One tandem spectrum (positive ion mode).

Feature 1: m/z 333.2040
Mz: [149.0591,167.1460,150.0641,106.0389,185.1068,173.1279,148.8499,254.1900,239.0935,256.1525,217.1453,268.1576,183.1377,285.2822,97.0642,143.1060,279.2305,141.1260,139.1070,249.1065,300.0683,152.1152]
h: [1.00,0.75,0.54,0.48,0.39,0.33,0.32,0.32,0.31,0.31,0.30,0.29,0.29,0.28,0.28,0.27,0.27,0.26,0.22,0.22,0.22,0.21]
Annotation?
Composition C18H30NaO4+; not identified further. Another ion of the same compound would help confirm this. RT 5.8 min.

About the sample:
Organism listed for the study: Homo sapiens
Instrument: maXis
Preparation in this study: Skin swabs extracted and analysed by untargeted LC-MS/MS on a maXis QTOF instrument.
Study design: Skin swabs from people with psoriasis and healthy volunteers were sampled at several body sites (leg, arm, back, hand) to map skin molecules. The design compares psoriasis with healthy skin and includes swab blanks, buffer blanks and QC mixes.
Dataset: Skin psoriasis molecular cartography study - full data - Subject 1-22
